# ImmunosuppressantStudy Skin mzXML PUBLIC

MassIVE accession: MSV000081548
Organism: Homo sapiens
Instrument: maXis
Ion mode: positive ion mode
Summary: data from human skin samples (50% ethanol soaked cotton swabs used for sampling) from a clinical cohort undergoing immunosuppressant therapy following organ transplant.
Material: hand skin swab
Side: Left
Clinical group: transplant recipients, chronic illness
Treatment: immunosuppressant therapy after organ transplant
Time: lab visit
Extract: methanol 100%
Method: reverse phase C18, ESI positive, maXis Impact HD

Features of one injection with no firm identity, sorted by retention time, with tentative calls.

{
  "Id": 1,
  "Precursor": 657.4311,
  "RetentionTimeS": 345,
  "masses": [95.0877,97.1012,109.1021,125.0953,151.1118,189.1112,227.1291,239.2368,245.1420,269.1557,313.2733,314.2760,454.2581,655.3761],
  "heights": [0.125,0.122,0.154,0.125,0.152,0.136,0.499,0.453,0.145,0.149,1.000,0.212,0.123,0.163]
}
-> Tentative composition C30H57N8O8+. This spectrum alone may not be enough to confirm it.
Peaks: 313.2733 C19H37O3+; 269.1557 C7H21N6O5+; 245.1420 C15H19NO2+•; 239.2368 C16H31O+; 151.1118 C10H15O+; 125.0953 C8H13O+; 109.1021 C8H13+; 97.1012 C7H13+

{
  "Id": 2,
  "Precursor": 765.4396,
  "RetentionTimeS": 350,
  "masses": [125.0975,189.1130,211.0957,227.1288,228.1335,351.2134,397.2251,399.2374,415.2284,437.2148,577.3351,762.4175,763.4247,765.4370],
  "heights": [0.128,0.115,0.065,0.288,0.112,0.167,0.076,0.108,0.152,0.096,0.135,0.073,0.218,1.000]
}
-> No formula scored well. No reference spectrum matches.

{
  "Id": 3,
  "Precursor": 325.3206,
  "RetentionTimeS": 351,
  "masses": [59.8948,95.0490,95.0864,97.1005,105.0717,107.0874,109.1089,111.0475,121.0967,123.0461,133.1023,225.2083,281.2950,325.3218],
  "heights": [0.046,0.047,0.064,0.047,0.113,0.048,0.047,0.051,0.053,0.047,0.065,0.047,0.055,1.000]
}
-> Low-mass fragments fit 121.0967 C4H13N2O2+, 97.1005 C7H13+, 95.0864 C7H11+. No formula scored well. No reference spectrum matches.

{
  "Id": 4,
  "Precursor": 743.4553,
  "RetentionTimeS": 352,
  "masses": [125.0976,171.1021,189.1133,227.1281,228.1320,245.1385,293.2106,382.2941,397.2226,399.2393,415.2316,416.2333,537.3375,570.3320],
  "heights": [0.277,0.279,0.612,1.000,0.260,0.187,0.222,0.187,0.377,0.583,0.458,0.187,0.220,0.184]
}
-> Low-mass fragments fit 171.1021 C9H15O3+. No formula scored well. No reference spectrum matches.

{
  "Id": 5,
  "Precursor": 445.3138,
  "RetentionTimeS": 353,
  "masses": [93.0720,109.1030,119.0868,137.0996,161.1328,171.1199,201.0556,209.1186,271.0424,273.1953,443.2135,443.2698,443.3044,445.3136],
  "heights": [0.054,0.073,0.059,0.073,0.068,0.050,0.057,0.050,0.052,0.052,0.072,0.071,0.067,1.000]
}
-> Tentative composition C22H46NaO7+. Another ion of the same compound would help confirm this.

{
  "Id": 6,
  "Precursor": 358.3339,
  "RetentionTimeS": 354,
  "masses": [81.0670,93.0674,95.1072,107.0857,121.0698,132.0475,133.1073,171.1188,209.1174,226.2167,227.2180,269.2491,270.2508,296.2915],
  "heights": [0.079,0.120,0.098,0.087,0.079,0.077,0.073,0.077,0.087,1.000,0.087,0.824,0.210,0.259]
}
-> Tentative composition C21H44NO3+. This scan alone may not settle the call.
Peaks: 269.2491 C17H33O2+ (C4H11NO lost); 226.2167 C14H28NO+; 107.0857 C8H11+

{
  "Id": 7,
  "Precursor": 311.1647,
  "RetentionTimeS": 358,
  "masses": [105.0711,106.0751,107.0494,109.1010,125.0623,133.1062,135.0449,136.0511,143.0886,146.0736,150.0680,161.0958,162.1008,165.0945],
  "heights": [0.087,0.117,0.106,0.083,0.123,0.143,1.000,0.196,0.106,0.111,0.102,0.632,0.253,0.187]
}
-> Tentatively Avobenzone, COc1ccc(C(=O)CC(=O)c2ccc(C(C)(C)C)cc2)cc1 (C20H22O3, [M+H]+).
Candidates for C20H22O3 [M+H]+, with the chance of each: Avobenzone, COc1ccc(C(=O)CC(=O)c2ccc(C(C)(C)C)cc2)cc1 0.58; 1-(3-tert-butylphenyl)-3-(4-methoxyphenyl)propane-1,3-dione, COc1ccc(C(=O)CC(=O)c2cccc(C(C)(C)C)c2)cc1 0.06; something else 0.36
Peaks: 161.0958 C11H13O+; 150.0680 C9H10O2+•; 146.0736 C10H10O+•; 135.0449 C8H7O2+; 109.1010 C8H13+; 107.0494 C7H7O+

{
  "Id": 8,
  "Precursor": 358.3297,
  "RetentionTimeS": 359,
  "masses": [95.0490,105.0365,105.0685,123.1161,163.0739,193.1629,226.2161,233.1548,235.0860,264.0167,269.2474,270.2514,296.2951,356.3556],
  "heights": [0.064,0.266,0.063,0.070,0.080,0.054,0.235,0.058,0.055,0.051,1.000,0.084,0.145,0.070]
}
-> The ion is C21H44NO3+. This scan alone may not settle the call.
Peaks: 296.2951 C19H38NO+ (C2H6O2 lost); 269.2474 C17H33O2+ (C4H11NO lost); 226.2161 C14H28NO+; 123.1161 C9H15+; 95.0490 C6H7O+
